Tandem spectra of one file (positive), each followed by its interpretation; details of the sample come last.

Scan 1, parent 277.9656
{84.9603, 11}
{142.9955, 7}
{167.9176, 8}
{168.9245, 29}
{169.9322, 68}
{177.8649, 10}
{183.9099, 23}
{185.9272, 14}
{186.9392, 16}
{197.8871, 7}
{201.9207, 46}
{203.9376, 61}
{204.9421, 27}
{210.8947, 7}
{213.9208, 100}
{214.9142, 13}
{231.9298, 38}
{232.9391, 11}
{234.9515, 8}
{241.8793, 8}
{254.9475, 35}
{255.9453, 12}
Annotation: Reads as inorganic or metal-containing ion. Elutes at 637 s.

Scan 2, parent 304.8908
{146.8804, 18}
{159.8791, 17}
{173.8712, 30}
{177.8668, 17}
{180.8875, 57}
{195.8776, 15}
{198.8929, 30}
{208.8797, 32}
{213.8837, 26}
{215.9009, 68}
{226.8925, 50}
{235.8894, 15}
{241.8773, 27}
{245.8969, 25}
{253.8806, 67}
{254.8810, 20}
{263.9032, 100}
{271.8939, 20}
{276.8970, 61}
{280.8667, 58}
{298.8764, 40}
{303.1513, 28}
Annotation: Reads as inorganic or metal-containing ion. Elutes at 638 s.

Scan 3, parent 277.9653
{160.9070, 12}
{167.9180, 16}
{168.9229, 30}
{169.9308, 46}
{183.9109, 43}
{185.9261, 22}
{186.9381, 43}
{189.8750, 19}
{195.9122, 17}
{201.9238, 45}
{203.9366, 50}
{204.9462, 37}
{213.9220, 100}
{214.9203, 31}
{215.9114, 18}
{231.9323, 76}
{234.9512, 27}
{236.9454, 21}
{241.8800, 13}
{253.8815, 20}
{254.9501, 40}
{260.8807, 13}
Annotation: Reads as inorganic or metal-containing ion. Elutes at 639 s.

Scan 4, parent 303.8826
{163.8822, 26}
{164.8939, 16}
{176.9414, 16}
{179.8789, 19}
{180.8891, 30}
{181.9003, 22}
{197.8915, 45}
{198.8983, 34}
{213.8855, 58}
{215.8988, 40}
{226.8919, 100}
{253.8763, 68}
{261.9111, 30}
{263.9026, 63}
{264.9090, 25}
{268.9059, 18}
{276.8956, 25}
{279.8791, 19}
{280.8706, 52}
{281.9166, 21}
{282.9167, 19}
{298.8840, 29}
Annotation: Reads as inorganic or metal-containing ion. Elutes at 639 s.

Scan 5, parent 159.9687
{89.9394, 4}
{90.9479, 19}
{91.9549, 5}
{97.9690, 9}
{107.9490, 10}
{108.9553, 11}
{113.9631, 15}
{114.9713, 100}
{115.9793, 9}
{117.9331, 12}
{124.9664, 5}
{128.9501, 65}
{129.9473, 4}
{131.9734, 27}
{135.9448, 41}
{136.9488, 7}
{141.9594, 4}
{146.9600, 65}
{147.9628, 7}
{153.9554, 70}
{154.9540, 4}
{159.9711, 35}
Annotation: Reads as inorganic or metal-containing ion. Elutes at 639 s.

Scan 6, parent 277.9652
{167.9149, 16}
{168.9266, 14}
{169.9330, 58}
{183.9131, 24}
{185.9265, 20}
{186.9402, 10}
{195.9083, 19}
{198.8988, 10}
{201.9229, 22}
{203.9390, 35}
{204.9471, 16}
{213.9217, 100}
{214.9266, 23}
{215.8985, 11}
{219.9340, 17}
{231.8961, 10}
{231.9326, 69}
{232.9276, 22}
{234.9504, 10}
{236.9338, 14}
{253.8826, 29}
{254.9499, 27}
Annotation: Reads as inorganic or metal-containing ion. Elutes at 640 s.

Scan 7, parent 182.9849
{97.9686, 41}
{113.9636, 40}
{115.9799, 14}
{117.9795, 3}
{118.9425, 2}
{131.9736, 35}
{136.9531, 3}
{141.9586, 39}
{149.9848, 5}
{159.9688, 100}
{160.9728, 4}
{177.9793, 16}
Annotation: Reads as inorganic or metal-containing ion. Elutes at 640 s.

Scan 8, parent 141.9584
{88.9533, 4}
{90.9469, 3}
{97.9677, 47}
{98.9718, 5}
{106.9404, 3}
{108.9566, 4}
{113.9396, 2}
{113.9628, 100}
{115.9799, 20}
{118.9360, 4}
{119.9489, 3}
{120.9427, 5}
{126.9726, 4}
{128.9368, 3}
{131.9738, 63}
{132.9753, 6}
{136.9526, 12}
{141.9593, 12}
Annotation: Reads as inorganic or metal-containing ion. Elutes at 640 s.

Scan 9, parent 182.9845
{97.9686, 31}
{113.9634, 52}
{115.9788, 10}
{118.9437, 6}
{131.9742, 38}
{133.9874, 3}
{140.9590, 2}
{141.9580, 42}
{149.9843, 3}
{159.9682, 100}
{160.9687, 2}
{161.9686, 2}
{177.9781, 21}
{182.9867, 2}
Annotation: Reads as inorganic or metal-containing ion. Elutes at 641 s.

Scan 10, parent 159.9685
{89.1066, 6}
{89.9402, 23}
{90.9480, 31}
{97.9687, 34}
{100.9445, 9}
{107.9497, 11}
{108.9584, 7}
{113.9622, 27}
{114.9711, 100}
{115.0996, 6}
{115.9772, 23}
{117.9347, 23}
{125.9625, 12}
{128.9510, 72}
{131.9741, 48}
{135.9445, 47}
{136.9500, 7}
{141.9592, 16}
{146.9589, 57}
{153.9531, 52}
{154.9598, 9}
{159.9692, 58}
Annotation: Reads as inorganic or metal-containing ion. Elutes at 641 s.

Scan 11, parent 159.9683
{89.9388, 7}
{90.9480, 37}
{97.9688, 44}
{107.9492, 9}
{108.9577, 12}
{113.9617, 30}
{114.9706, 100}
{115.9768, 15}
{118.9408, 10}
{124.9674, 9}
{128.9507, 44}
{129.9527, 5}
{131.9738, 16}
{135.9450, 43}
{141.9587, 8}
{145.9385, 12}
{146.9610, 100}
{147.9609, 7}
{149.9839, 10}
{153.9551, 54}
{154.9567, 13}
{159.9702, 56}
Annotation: Reads as inorganic or metal-containing ion. Elutes at 642 s.

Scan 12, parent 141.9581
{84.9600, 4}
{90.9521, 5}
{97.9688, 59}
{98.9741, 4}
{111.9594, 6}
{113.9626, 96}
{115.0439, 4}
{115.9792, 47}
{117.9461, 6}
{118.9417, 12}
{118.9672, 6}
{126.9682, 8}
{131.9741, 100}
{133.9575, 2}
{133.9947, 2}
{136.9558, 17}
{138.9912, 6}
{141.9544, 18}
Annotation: Reads as inorganic or metal-containing ion. Elutes at 642 s.

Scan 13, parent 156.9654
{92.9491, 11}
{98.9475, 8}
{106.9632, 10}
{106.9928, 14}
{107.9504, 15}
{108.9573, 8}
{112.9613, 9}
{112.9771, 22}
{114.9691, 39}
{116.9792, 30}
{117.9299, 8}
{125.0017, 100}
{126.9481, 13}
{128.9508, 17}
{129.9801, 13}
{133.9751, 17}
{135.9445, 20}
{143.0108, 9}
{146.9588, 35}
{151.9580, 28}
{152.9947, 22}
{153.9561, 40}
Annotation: Reads as inorganic or metal-containing ion. A better scan would help confirm this. Elutes at 642 s.

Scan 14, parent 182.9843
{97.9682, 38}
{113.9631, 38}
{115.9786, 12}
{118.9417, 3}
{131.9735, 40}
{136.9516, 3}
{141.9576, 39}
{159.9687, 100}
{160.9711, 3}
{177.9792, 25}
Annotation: Reads as inorganic or metal-containing ion. Elutes at 643 s.

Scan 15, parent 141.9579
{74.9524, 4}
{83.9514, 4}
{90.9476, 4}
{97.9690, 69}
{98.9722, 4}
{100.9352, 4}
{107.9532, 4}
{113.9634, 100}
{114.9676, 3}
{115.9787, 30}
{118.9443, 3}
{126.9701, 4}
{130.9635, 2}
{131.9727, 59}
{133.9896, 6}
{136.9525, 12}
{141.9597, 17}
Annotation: Reads as inorganic or metal-containing ion. Elutes at 643 s.

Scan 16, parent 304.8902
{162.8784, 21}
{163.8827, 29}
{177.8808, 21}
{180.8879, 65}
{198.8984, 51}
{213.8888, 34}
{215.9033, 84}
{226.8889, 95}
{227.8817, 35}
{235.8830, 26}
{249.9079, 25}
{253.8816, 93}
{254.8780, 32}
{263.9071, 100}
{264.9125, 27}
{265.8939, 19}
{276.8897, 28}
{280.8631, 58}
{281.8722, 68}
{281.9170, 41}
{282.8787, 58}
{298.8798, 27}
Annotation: Reads as inorganic or metal-containing ion. Elutes at 643 s.

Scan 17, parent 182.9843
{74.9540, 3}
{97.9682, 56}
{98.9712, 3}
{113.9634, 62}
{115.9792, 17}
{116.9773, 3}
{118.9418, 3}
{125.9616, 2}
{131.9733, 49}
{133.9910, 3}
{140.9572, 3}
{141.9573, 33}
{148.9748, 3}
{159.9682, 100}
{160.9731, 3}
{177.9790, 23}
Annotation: Reads as inorganic or metal-containing ion. Elutes at 644 s.

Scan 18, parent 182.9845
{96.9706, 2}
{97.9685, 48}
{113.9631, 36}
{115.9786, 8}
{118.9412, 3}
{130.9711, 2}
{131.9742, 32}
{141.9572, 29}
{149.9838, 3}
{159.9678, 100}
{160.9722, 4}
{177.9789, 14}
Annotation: Reads as inorganic or metal-containing ion. Elutes at 645 s.

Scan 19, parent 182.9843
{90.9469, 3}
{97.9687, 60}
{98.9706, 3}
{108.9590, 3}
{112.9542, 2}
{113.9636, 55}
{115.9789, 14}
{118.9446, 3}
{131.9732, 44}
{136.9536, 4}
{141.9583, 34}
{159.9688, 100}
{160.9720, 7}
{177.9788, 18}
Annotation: Reads as inorganic or metal-containing ion. Elutes at 645 s.

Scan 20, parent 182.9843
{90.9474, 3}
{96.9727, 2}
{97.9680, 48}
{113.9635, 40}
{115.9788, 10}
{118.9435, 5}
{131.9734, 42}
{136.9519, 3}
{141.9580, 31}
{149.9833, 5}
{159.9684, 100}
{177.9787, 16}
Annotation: Reads as inorganic or metal-containing ion. Elutes at 646 s.

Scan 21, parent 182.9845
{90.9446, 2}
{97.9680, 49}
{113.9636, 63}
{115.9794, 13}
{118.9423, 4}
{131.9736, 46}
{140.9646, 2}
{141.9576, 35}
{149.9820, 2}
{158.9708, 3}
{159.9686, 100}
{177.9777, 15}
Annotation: Reads as inorganic or metal-containing ion. Elutes at 647 s.

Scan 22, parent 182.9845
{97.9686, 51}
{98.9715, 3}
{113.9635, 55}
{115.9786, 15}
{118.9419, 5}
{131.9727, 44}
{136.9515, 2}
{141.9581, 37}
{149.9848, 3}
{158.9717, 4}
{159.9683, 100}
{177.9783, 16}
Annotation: Reads as inorganic or metal-containing ion. Elutes at 648 s.

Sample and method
Organism or sample type: Homo sapiens
Acquired on: maXis
Material: feces (swab extract)
Extract: 90% ethanol-water
Project: AMG Veg 500 09222016
